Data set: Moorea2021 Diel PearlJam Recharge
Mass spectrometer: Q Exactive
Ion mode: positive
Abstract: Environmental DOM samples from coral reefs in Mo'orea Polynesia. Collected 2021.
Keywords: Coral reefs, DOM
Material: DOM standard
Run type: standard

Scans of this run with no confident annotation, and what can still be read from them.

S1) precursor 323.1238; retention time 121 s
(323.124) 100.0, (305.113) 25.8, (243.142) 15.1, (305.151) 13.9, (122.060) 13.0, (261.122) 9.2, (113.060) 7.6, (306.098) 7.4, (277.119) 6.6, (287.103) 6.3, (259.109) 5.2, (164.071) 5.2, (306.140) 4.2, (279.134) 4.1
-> Tentative composition C15H19N2O6+.
Peak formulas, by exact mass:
m/z 323.124 C15H19N2O6+ precursor
m/z 306.098 C15H16NO6+ loss of NH3
m/z 305.113 C15H17N2O5+ loss of H2O
m/z 287.103 C15H15N2O4+ loss of 2 H2O
m/z 279.134 C14H19N2O4+ loss of CO2
m/z 277.119 C14H17N2O4+ loss of CH2O2
m/z 261.122 C14H17N2O3+ loss of CH2O3
m/z 259.109 C14H15N2O3+ loss of CH2O2 + H2O
m/z 164.071 C9H10NO2+
m/z 122.060 C7H8NO+
m/z 113.060 C6H9O2+

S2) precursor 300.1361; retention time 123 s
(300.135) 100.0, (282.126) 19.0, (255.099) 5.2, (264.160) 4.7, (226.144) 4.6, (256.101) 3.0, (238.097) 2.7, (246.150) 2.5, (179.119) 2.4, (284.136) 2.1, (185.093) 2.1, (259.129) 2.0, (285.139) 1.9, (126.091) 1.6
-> Losses from the precursor: H2O to 282.126, HCl to 264.160. Small ions: 126.091 C7H12NO+. Formula candidates: C15H23ClNO3+ 0.29; C14H23NO4P+ 0.18.

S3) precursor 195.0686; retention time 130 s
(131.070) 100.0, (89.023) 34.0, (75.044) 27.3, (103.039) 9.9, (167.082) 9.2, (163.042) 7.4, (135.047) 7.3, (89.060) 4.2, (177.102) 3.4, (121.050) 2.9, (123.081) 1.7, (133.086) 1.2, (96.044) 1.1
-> Likely formula C7H14O4S ([M+H]+, ion C7H15O4S+).
Peak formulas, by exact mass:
m/z 163.042 C6H11O3S+ loss of CH4O
m/z 135.047 C5H11O2S+ loss of C2H4O2
m/z 131.070 C6H11O3+ loss of CH4OS
m/z 103.039 C4H7O3+ loss of C3H8OS
m/z 89.060 C4H9O2+
m/z 89.023 C3H5O3+
m/z 75.044 C3H7O2+

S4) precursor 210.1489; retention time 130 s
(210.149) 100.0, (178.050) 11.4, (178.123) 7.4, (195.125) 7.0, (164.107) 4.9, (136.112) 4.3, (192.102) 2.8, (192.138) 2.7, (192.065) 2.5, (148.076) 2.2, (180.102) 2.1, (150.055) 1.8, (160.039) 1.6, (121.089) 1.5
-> The ion is C12H20NO2+.
Peak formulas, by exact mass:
m/z 210.149 C12H20NO2+ precursor
m/z 195.125 C11H17NO2+•
m/z 192.138 C12H18NO+ loss of H2O
m/z 180.102 C10H14NO2+ loss of C2H6
m/z 178.123 C11H16NO+ loss of CH4O
m/z 164.107 C10H14NO+ loss of C2H6O
m/z 148.076 C9H10NO+ loss of C3H10O
m/z 136.112 C9H14N+ loss of C3H6O2
m/z 121.089 C8H11N+•

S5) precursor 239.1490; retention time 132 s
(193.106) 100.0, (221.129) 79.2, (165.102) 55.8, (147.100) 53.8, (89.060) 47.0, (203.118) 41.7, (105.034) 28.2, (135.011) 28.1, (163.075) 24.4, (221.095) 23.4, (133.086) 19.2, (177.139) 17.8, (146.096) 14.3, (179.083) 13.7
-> Losses from the precursor: C2H6O to 193.106. Small ions: 165.102 C9H13N2O+, 133.086 C6H13O3+, 89.060 C4H9O2+. Commonly read as 133.086 (polyethylene glycol unit), 89.060 (polyethylene glycol unit), though other structures fit.

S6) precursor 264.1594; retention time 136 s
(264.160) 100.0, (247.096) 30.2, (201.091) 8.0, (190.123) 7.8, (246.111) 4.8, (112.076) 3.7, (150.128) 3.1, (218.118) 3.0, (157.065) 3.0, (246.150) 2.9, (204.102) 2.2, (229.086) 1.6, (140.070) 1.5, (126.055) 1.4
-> Likely formula C15H21NO3 ([M+H]+, ion C15H22NO3+).

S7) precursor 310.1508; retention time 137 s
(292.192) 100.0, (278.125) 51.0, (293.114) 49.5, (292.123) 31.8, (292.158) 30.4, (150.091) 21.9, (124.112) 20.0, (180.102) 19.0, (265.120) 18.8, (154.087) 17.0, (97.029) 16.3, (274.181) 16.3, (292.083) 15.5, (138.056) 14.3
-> Losses from the precursor: CH4O to 278.125. Small ions: 150.091 C9H12NO+, 124.112 C8H14N+, 97.029 C5H5O2+.

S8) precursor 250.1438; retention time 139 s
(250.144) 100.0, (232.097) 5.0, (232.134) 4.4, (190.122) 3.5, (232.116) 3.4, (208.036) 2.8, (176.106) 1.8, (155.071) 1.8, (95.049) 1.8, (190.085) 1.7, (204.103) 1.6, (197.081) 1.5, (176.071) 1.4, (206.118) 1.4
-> The ion is C14H20NO3+.
Peak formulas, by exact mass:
m/z 250.144 C14H20NO3+ precursor
m/z 232.134 C14H18NO2+ loss of H2O
m/z 206.118 C12H16NO2+ loss of C2H4O
m/z 204.103 C12H14NO2+ loss of C2H6O
m/z 190.122 C12H16NO+ loss of C2H4O2
m/z 176.106 C11H14NO+ loss of C3H6O2
m/z 176.071 C10H10NO2+ loss of C4H10O
m/z 155.071 C8H11O3+ loss of C6H9N
m/z 95.049 C6H7O+

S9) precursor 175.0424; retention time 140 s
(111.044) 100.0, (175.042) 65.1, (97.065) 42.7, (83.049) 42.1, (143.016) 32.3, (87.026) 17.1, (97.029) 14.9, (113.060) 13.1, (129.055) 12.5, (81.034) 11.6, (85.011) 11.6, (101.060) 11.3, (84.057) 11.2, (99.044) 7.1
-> Tentative composition C7H11O3S+.
Peak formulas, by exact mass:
m/z 175.042 C7H11O3S+ precursor
m/z 143.016 C6H7O2S+ loss of CH4O
m/z 129.055 C6H9O3+ loss of CH2S
m/z 113.060 C6H9O2+ loss of CH2OS
m/z 111.044 C6H7O2+ loss of CH4OS
m/z 101.060 C5H9O2+ loss of C2H2OS
m/z 99.044 C5H7O2+ loss of C2H4OS
m/z 97.065 C6H9O+ loss of CH2O2S
m/z 97.029 C5H5O2+ loss of C2H6OS
m/z 87.026 C4H7S+ loss of C3H4O3
m/z 85.011 C4H5S+ loss of C3H6O3
m/z 83.049 C5H7O+ loss of C2H4O2S
m/z 81.034 C5H5O+ loss of C2H6O2S

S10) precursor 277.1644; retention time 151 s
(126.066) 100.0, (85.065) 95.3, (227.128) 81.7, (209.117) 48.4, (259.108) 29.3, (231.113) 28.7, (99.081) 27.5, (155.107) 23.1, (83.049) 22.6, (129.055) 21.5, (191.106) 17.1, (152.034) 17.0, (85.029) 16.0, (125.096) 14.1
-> Small ions: 155.107 C9H15O2+, 129.055 C6H9O3+, 126.066 C5H8N3O+, 125.096 C8H13O+, 99.081 C6H11O+, 85.065 C5H9O+, 85.029 C4H5O2+, 83.049 C5H7O+.

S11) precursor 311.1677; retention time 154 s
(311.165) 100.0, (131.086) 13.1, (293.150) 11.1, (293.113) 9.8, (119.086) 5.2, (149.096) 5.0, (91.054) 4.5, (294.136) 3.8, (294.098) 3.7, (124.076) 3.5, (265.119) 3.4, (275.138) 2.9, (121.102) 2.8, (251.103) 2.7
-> Small ions: 149.096 C10H13O+, 131.086 C10H11+, 124.076 C7H10NO+, 121.102 C9H13+, 119.086 C9H11+, 91.054 C7H7+. Commonly read as 91.054 (benzyl or tropylium), though other structures fit.

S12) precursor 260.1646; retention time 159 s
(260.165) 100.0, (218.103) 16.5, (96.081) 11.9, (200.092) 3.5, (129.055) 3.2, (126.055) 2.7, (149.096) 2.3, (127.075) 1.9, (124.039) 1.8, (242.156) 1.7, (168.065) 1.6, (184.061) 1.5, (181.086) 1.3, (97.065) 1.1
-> Tentative composition C16H22NO2+.

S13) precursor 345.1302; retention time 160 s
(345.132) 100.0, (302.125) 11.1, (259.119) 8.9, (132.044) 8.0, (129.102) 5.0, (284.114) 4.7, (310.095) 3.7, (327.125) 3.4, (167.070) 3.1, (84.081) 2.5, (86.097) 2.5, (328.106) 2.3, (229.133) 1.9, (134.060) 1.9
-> Losses from the precursor: HNCO to 302.125. Formula candidates: C15H25N2O3S2+ 0.64; C15H17N6O4+ 0.36. If right, neutral C15H24N2O3S2, [M+H]+. If C15H25N2O3S2+: peaks explained: 302.125 C14H24NO2S2+, 284.114 C14H22NOS2+, 259.119 C13H23OS2+, 229.133 C14H17N2O+, 167.070 C9H11O3+, 134.060 C8H8NO+, 132.044 C8H6NO+, 129.102 C6H13N2O+, 86.097 C5H12N+, 84.081 C5H10N+.

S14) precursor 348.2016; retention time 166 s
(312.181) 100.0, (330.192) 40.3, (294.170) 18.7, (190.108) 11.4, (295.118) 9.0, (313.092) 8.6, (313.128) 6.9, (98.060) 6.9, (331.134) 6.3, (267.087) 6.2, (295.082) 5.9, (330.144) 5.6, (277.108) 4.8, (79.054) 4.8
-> Likely formula C16H29NO7 ([M+H]+, ion C16H30NO7+).
Peak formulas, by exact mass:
m/z 330.192 C16H28NO6+ loss of H2O
m/z 312.181 C16H26NO5+ loss of 2 H2O
m/z 294.170 C16H24NO4+ loss of 3 H2O
m/z 190.108 C8H16NO4+
m/z 98.060 C5H8NO+
m/z 79.054 C6H7+

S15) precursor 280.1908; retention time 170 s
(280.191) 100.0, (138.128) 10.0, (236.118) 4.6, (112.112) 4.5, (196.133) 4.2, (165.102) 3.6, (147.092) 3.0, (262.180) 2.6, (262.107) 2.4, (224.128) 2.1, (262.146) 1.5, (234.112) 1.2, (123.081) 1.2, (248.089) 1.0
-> Tentative composition C16H26NO3+.
Peak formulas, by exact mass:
m/z 280.191 C16H26NO3+ precursor
m/z 262.180 C16H24NO2+ loss of H2O
m/z 224.128 C12H18NO3+ loss of C4H8
m/z 196.133 C11H18NO2+ loss of C5H8O
m/z 138.128 C9H16N+
m/z 123.081 C8H11O+
m/z 112.112 C7H14N+

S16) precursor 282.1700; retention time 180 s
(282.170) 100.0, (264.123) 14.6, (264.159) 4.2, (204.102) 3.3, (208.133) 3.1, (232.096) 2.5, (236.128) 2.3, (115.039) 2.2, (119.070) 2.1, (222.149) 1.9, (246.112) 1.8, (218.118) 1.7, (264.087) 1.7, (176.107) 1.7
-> Likely formula C15H23NO4 ([M+H]+, ion C15H24NO4+).
Peak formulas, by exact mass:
m/z 282.170 C15H24NO4+ precursor
m/z 264.159 C15H22NO3+ loss of H2O
m/z 236.128 C13H18NO3+ loss of C2H6O
m/z 222.149 C13H20NO2+ loss of C2H4O2
m/z 218.118 C13H16NO2+ loss of C2H8O2
m/z 208.133 C12H18NO2+ loss of C3H6O2
m/z 204.102 C12H14NO2+ loss of C3H10O2
m/z 176.107 C11H14NO+
m/z 119.070 C5H11O3+
m/z 115.039 C5H7O3+

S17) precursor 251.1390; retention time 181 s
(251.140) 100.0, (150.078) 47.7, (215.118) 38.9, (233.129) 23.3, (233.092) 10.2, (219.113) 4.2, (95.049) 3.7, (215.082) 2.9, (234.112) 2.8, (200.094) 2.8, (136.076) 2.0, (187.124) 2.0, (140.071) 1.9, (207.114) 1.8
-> Likely formula C13H18N2O3 ([M+H]+, ion C13H19N2O3+).
Peak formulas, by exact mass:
m/z 251.140 C13H19N2O3+ precursor
m/z 234.112 C13H16NO3+ loss of NH3
m/z 233.129 C13H17N2O2+ loss of H2O
m/z 219.113 C12H15N2O2+ loss of CH4O
m/z 215.118 C13H15N2O+ loss of 2 H2O
m/z 187.124 C12H15N2+ loss of CH2O2 + H2O
m/z 136.076 C8H10NO+
m/z 95.049 C6H7O+

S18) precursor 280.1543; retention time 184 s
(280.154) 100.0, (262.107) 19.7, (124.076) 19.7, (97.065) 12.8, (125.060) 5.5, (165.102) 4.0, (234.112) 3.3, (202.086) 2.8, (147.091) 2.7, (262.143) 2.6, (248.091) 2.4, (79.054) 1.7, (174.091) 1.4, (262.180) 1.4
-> The ion is C15H22NO4+.
Peak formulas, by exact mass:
m/z 280.154 C15H22NO4+ precursor
m/z 262.143 C15H20NO3+ loss of H2O
m/z 234.112 C13H16NO3+ loss of C2H6O
m/z 202.086 C12H12NO2+ loss of C3H10O2
m/z 174.091 C11H12NO+
m/z 125.060 C7H9O2+
m/z 124.076 C7H10NO+
m/z 97.065 C6H9O+
m/z 79.054 C6H7+

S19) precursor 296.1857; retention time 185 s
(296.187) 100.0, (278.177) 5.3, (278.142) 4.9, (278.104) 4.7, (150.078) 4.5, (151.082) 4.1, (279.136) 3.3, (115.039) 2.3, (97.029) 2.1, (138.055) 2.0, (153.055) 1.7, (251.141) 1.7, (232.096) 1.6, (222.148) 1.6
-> Tentative composition C16H26NO4+.

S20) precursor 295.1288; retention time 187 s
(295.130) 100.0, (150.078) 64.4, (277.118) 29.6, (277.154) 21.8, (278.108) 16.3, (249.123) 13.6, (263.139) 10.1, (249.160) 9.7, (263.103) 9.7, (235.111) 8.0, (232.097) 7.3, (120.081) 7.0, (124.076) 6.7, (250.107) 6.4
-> The ion is C14H19N2O5+.

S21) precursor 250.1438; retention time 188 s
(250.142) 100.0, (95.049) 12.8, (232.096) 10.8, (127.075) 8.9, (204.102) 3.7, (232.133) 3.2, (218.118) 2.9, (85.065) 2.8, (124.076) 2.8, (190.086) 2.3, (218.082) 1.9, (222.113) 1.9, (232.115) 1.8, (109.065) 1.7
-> Losses from the precursor: H2O to 232.133, C2H4 to 222.113, CH4O to 218.118, C2H6O to 204.102. Small ions: 127.075 C7H11O2+, 124.076 C7H10NO+, 109.065 C7H9O+, 95.049 C6H7O+, 85.065 C5H9O+.

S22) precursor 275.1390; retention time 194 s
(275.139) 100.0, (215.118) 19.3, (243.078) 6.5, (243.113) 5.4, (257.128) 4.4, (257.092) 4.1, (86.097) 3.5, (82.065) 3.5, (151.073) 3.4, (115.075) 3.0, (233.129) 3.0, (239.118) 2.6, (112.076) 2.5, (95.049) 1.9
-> Likely formula C15H18N2O3 ([M+H]+, ion C15H19N2O3+).
Peak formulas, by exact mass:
m/z 275.139 C15H19N2O3+ precursor
m/z 257.128 C15H17N2O2+ loss of H2O
m/z 243.113 C14H15N2O2+ loss of CH4O
m/z 239.118 C15H15N2O+ loss of 2 H2O
m/z 233.129 C13H17N2O2+ loss of C2H2O
m/z 215.118 C13H15N2O+ loss of C2H4O2
m/z 115.075 C6H11O2+
m/z 112.076 C6H10NO+
m/z 95.049 C6H7O+
m/z 86.097 C5H12N+
m/z 82.065 C5H8N+

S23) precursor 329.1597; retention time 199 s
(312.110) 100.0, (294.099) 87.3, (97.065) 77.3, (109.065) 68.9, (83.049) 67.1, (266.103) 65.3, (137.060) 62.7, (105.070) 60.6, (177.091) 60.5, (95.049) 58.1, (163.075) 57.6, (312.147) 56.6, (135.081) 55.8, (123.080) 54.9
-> Tentative composition C16H25O7+. This ion alone may not settle the call.
Peak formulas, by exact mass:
m/z 177.091 C11H13O2+
m/z 163.075 C10H11O2+
m/z 137.060 C8H9O2+
m/z 135.081 C9H11O+
m/z 123.080 C8H11O+
m/z 109.065 C7H9O+
m/z 105.070 C8H9+
m/z 97.065 C6H9O+
m/z 95.049 C6H7O+
m/z 83.049 C5H7O+

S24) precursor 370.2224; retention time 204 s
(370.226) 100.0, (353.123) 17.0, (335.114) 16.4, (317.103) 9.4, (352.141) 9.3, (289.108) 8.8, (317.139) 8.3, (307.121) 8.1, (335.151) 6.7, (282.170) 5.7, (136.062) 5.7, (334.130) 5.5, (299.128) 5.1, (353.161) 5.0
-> Reads as metal adduct ion.

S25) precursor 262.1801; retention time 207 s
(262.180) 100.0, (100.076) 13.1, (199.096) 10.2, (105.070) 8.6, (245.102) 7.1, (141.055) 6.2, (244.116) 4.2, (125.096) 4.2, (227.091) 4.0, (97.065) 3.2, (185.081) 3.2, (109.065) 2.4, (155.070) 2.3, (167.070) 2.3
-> Likely formula C16H23NO2 ([M+H]+, ion C16H24NO2+).

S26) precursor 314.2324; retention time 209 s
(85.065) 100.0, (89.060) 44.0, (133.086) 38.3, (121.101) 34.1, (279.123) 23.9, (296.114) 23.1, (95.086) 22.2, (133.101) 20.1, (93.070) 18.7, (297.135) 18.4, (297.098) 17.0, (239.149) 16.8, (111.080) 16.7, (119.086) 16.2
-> Likely formula C17H28O4 ([M+NH4]+, ion C17H32NO4+).
Peak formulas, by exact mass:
m/z 133.101 C10H13+
m/z 121.101 C9H13+
m/z 119.086 C9H11+
m/z 111.080 C7H11O+
m/z 95.086 C7H11+
m/z 93.070 C7H9+
m/z 85.065 C5H9O+

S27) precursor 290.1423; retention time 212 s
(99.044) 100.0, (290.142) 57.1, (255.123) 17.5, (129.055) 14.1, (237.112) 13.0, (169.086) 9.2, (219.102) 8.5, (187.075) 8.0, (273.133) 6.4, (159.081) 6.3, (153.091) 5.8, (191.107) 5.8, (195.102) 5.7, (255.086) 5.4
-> Small ions: 169.086 C9H13O3+, 153.091 C9H13O2+, 129.055 C6H9O3+, 99.044 C5H7O2+. Formula candidates: C13H24NO4S+ 0.15.

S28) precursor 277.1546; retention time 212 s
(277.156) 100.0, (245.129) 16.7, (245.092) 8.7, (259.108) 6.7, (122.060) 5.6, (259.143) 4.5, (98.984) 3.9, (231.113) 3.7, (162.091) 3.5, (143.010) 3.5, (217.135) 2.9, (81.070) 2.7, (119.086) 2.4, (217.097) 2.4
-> Tentative composition C15H21N2O3+. This ion alone may not settle the call.
Peak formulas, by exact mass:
m/z 277.156 C15H21N2O3+ precursor
m/z 245.129 C14H17N2O2+ loss of CH4O
m/z 231.113 C13H15N2O2+ loss of C2H6O
m/z 217.097 C12H13N2O2+ loss of C3H8O
m/z 162.091 C10H12NO+
m/z 122.060 C7H8NO+
m/z 119.086 C9H11+
m/z 81.070 C6H9+

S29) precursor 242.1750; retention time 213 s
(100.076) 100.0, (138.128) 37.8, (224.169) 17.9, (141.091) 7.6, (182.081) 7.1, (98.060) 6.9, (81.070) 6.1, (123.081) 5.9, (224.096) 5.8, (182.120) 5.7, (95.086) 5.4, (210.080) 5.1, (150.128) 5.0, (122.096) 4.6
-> Small ions: 141.091 C8H13O2+, 138.128 C9H16N+, 123.081 C8H11O+, 100.076 C5H10NO+, 98.060 C5H8NO+, 95.086 C7H11+, 81.070 C6H9+. Formula candidates: C13H24NO3+ 0.46.
